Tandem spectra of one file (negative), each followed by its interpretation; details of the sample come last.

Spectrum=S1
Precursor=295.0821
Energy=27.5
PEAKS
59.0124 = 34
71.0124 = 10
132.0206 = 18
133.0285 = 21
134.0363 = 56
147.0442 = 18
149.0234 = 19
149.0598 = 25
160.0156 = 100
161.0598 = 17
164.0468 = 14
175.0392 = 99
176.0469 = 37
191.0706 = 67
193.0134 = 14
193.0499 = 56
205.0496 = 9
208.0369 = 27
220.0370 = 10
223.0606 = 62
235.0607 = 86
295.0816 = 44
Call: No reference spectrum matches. No confident formula. Losses from the precursor: C2H4O2 to 235.0607, C6H10O4 to 149.0234, C6H10O5 to 133.0285.

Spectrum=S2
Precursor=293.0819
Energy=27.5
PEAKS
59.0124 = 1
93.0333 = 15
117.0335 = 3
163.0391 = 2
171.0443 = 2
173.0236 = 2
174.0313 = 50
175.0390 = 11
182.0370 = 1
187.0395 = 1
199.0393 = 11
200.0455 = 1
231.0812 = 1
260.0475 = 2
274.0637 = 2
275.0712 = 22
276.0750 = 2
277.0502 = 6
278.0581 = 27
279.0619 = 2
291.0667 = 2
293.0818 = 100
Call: C18H13O4-; most likely C18H14O4 as [M-H]-. No structure assigned.

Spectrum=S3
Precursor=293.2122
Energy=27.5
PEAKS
59.0123 = 8
71.0125 = 4
89.0232 = 2
121.1012 = 50
122.1044 = 2
125.0953 = 3
141.8449 = 2
171.1019 = 84 [C9H15O3-]
171.1597 = 2
172.1058 = 3
183.1383 = 2
185.1173 = 5
195.1385 = 3
220.1463 = 2
221.1539 = 2
231.2110 = 8
236.1056 = 2
275.2014 = 100 [C18H27O2- (loss of H2O)]
276.2041 = 10
293.2121 = 79 [C18H29O3- (precursor)]
Call: Ion formula probably C18H29O3-. This spectrum alone may not be enough to confirm it. Estimated probability 0.68.

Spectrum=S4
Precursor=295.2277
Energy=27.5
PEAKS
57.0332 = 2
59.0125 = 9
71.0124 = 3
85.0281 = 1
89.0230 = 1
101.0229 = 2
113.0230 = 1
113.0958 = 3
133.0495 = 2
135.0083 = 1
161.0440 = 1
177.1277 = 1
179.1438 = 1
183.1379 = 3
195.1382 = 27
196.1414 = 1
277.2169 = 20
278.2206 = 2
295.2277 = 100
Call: Ion formula probably C18H31O3-. This spectrum alone may not be enough to confirm it.

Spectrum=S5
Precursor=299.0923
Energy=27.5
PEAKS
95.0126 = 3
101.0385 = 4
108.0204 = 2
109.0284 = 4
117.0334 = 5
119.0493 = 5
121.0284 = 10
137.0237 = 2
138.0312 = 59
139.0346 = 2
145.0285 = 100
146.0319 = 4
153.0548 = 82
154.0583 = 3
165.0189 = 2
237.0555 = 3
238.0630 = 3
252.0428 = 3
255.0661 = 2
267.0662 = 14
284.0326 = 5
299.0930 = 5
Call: The ion is C17H15O5-.

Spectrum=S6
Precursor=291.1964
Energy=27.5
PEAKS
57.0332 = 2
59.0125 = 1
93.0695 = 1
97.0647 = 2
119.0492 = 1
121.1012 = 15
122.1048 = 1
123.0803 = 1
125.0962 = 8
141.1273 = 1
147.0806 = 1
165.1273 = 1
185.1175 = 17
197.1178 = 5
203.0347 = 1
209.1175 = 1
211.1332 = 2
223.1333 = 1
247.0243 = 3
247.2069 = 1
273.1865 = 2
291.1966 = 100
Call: Ion formula probably C18H27O3-. This spectrum alone may not be enough to confirm it.

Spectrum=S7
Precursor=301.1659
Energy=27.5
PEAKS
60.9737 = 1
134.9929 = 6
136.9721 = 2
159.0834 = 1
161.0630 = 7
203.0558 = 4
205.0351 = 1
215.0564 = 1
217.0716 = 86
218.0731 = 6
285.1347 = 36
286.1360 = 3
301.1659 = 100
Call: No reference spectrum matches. Tentative formulas, best first: C15H25O6- (score 0.79, explains 57%). The first would be C15H26O6 as [M-H]-. If C15H25O6-: fragments: 285.1347 C14H21O6-, 217.0716 C9H13O6-, 203.0558 C8H11O6-, 134.9929 C3H3O6-.

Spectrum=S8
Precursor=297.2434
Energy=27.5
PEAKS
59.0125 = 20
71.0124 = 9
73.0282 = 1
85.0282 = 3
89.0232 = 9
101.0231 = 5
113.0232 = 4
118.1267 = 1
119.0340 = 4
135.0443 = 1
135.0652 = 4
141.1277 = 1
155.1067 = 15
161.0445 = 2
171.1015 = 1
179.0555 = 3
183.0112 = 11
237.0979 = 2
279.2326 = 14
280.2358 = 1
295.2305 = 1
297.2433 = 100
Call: C18H33O3-; most likely C18H34O3 as [M-H]-. No structure assigned.

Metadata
Study organism: Carya illinoinensis
MS platform: Q Exactive
Project: Reference metabolome of Carya illinoinensis, several tissues, redundant spectra removed
